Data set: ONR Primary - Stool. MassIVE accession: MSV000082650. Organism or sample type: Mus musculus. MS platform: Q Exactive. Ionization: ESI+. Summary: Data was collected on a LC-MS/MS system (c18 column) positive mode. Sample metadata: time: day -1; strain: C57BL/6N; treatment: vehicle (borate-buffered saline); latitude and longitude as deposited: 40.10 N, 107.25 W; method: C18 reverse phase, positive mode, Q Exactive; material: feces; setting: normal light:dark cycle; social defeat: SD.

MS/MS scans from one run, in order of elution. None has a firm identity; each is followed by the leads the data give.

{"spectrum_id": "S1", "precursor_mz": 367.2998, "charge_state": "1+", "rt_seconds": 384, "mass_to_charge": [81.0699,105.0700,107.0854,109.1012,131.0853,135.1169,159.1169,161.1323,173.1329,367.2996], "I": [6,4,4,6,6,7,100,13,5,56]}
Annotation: Tentative composition C26H39O+.
Chance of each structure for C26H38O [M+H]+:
- Cc1ccc(C2CCC3C4CCC5CC(O)CCC5(C)C4CCC23C)cc1 (0.19)
- Cc1cccc(C2CCC3C4CCC5CC(O)CCC5(C)C4CCC23C)c1 (0.07)
- other (0.74)
Assigned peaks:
- 367.2996: C26H39O+ (precursor)
- 173.1329: C13H17+
- 161.1323: C12H17+
- 159.1169: C12H15+
- 135.1169: C10H15+
- 131.0853: C10H11+
- 109.1012: C8H13+
- 107.0854: C8H11+
- 105.0700: C8H9+
- 81.0699: C6H9+

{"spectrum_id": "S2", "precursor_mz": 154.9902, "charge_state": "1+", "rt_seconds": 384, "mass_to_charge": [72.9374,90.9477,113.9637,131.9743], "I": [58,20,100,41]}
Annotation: Reads as inorganic or metal-containing ion.

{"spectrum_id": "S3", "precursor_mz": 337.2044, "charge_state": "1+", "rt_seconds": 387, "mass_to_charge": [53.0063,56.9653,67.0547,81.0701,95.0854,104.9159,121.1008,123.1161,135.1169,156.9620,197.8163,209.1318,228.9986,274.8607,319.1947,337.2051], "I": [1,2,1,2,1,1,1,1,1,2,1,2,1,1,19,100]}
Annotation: Formula candidates: C17H29N4OS+, score 0.42. Losses from the precursor: H2O to 319.1947. Small ions: 135.1169 C10H15+, 121.1008 C9H13+, 95.0854 C7H11+, 81.0701 C6H9+, 67.0547 C5H7+.

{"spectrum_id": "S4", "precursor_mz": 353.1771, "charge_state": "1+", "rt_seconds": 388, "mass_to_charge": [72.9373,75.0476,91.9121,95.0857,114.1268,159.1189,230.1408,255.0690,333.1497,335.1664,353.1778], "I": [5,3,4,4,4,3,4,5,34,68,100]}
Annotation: Tentative composition C20H22FN4O+.
Assigned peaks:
- 353.1778: C20H22FN4O+ (precursor)
- 335.1664: C20H20FN4+ (H2O lost)
- 159.1189: C9H16FO+
- 114.1268: C7H16N+
- 95.0857: C7H11+

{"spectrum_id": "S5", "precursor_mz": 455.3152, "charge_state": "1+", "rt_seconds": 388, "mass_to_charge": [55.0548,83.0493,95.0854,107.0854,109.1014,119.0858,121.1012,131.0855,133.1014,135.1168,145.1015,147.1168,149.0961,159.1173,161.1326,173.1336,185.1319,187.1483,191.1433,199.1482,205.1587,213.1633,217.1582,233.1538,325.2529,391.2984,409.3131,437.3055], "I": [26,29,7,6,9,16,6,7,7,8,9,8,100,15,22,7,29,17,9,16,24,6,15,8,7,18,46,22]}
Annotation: Ion C29H43O4+, likely [M+H]+ of C29H42O4; structure open.
Assigned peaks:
- 437.3055: C29H41O3+ (H2O lost)
- 391.2984: C28H39O+ (CH2O2 + H2O lost)
- 325.2529: C23H33O+
- 233.1538: C15H21O2+
- 217.1582: C15H21O+
- 213.1633: C16H21+
- 205.1587: C14H21O+
- 199.1482: C15H19+
- 191.1433: C13H19O+
- 187.1483: C14H19+
- 185.1319: C14H17+
- 161.1326: C12H17+
- 159.1173: C12H15+
- 149.0961: C10H13O+
- 147.1168: C11H15+
- 145.1015: C11H13+
- 135.1168: C10H15+
- 133.1014: C10H13+
- 131.0855: C10H11+
- 121.1012: C9H13+
- 119.0858: C9H11+
- 109.1014: C8H13+
- 107.0854: C8H11+
- 95.0854: C7H11+
- 83.0493: C5H7O+
- 55.0548: C4H7+

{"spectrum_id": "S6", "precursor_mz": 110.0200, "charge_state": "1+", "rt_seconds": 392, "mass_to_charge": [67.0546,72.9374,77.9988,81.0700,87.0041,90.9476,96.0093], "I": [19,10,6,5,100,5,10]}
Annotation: Not annotated.

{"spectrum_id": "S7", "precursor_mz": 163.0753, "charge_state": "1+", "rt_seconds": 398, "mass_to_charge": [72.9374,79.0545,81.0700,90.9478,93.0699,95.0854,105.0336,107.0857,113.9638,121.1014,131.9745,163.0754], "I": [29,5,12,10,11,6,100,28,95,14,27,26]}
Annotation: The ion is C10H11O2+.

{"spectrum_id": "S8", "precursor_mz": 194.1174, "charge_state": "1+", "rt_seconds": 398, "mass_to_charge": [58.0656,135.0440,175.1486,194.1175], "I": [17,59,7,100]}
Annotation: Tentatively (4-carboxyphenyl)methyl-trimethylazanium, C[N+](C)(C)Cc1ccc(C(=O)O)cc1 (C11H16NO2, [M]+).
Chance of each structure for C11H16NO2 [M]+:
- (4-carboxyphenyl)methyl-trimethylazanium, C[N+](C)(C)Cc1ccc(C(=O)O)cc1 (0.57)
- (3-carboxyphenyl)methyl-trimethylazanium, C[N+](C)(C)Cc1cccc(C(=O)O)c1 (0.06)
- other (0.37)
Assigned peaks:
- 194.1175: C11H16NO2+ (precursor)
- 135.0440: C8H7O2+ (C3H9N lost)
- 58.0656: C3H8N+

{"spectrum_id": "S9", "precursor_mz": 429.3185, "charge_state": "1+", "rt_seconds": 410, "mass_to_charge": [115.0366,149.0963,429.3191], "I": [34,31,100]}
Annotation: The ion is C22H46NaO6+. A better scan would help confirm this.
Assigned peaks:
- 429.3191: C22H46NaO6+ (precursor)
- 149.0963: C10H13O+
- 115.0366: C3H8NaO3+

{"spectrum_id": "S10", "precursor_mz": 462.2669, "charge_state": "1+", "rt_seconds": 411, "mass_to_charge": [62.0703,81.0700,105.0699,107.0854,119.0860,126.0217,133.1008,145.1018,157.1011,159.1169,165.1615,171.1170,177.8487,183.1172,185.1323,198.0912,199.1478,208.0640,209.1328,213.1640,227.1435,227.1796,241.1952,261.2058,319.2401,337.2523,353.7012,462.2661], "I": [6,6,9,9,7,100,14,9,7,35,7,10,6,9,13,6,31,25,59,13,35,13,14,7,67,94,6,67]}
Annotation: Tentative composition C26H40NO4S+.
Assigned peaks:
- 462.2661: C26H40NO4S+ (precursor)
- 337.2523: C24H33O+
- 261.2058: C14H29O4+
- 241.1952: C18H25+
- 227.1796: C17H23+
- 227.1435: C16H19O+
- 213.1640: C16H21+
- 209.1328: C16H17+
- 208.0640: C7H14NO4S+
- 199.1478: C15H19+
- 198.0912: C13H12NO+
- 185.1323: C14H17+
- 183.1172: C14H15+
- 171.1170: C13H15+
- 159.1169: C12H15+
- 157.1011: C12H13+
- 145.1018: C11H13+
- 133.1008: C10H13+
- 126.0217: C2H8NO3S+
- 119.0860: C9H11+
- 107.0854: C8H11+
- 105.0699: C8H9+
- 81.0700: C6H9+

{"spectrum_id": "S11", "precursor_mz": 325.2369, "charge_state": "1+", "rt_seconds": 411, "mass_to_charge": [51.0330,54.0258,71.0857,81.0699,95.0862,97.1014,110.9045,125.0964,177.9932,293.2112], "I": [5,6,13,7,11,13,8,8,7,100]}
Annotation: Tentatively the lipid FA 18:3;O2 methyl ester (C19H32O4, [M+H]+). A better scan would help confirm this.
Assigned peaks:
- 293.2112: C18H29O3+ (CH4O lost)
- 125.0964: C8H13O+
- 97.1014: C7H13+
- 95.0862: C7H11+
- 81.0699: C6H9+
- 71.0857: C5H11+

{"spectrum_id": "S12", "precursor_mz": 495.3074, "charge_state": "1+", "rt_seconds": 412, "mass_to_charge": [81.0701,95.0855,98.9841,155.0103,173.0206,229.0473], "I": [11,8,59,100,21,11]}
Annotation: Ion C24H48O8P+, likely [M+H]+ of C24H47O8P; structure open. Likely class: Glycerophospholipids.
Assigned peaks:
- 229.0473: C6H14O7P+
- 173.0206: C3H10O6P+
- 155.0103: C3H8O5P+
- 98.9841: H4O4P+
- 95.0855: C7H11+
- 81.0701: C6H9+

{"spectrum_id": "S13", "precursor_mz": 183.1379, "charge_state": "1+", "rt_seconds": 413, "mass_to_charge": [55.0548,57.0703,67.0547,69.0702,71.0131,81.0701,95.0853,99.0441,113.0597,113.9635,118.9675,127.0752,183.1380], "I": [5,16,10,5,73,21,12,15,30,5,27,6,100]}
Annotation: Ion C11H19O2+, likely [M+H]+ of C11H18O2; structure open.
Chance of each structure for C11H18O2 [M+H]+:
- 2-hexyl-2,3-dihydropyran-4-one, CCCCCCC1CC(=O)C=CO1 (0.06)
- 4-hexyl-3-hydroxycyclopent-2-en-1-one, CCCCCCC1CC(=O)C=C1O (0.04)
- other (0.90)
Assigned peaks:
- 183.1380: C11H19O2+ (precursor)
- 127.0752: C7H11O2+ (C4H8 lost)
- 113.0597: C6H9O2+ (C5H10 lost)
- 99.0441: C5H7O2+ (C6H12 lost)
- 95.0853: C7H11+ (C4H8O2 lost)
- 81.0701: C6H9+
- 71.0131: C3H3O2+
- 69.0702: C5H9+
- 67.0547: C5H7+
- 57.0703: C4H9+
- 55.0548: C4H7+

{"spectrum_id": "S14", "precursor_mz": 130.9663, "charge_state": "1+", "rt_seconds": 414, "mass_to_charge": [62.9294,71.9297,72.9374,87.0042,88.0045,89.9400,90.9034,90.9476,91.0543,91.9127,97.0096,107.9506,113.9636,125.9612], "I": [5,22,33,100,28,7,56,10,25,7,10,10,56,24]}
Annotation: Reads as inorganic or metal-containing ion.

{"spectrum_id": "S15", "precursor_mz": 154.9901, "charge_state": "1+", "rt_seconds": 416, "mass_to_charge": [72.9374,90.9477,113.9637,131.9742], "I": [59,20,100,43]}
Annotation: Reads as inorganic or metal-containing ion.

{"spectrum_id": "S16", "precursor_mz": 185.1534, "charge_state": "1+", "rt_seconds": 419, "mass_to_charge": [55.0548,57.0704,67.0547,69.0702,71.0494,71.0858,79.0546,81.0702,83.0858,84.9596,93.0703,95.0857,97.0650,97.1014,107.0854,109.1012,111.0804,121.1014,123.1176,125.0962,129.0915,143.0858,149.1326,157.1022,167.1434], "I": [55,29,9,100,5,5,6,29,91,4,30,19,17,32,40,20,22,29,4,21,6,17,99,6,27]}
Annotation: [M+H]+ of C11H20O2; probably delta-Undecalactone, CCCCCCC1CCCC(=O)O1 or a near isomer.
Chance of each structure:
- delta-Undecalactone, CCCCCCC1CCCC(=O)O1 as [M+H]+ (0.31)
- 11-hydroxyundecanoic acid, O=C(O)CCCCCCCCCCO as [M+H-H2O]+ (0.06)
- CCCCCCC1(C)CCC(=O)O1 as [M+H]+ (0.04)
- other (0.59)
Assigned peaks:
- 167.1434: C11H19O+ (H2O lost)
- 149.1326: C11H17+ (2 H2O lost)
- 129.0915: C7H13O2+ (C4H8 lost)
- 125.0962: C8H13O+ (C3H8O lost)
- 123.1176: C9H15+ (C2H6O2 lost)
- 121.1014: C9H13+ (C2H8O2 lost)
- 111.0804: C7H11O+ (C4H10O lost)
- 109.1012: C8H13+ (C3H8O2 lost)
- 107.0854: C8H11+ (C3H10O2 lost)
- 97.1014: C7H13+ (C4H8O2 lost)
- 97.0650: C6H9O+ (C5H12O lost)
- 95.0857: C7H11+ (C4H10O2 lost)
- 93.0703: C7H9+ (C4H12O2 lost)
- 83.0858: C6H11+
- 81.0702: C6H9+
- 79.0546: C6H7+
- 71.0858: C5H11+
- 71.0494: C4H7O+
- 69.0702: C5H9+
- 67.0547: C5H7+
- 57.0704: C4H9+
- 55.0548: C4H7+

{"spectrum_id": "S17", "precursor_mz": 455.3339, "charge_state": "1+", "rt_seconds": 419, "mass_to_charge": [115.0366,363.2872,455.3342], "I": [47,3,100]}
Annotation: Ion C24H48NaO6+, likely [M+Na]+ of C24H48O6; structure open.
Assigned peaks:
- 455.3342: C24H48NaO6+ (precursor)
- 363.2872: C21H40NaO3+ (C3H8O3 lost)
- 115.0366: C3H8NaO3+

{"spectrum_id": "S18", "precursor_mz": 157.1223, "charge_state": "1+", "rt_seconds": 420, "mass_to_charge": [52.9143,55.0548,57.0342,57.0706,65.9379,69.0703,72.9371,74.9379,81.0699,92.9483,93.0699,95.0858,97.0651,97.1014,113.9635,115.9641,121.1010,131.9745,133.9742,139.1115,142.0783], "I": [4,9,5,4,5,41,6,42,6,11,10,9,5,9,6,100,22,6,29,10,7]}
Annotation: The ion is C9H17O2+. A better scan would help confirm this. Much of the strong signal is not assigned to this ion.

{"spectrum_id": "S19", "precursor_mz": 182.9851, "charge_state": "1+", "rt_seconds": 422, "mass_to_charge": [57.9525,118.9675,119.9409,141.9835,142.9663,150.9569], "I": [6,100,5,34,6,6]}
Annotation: Reads as inorganic or metal-containing ion.
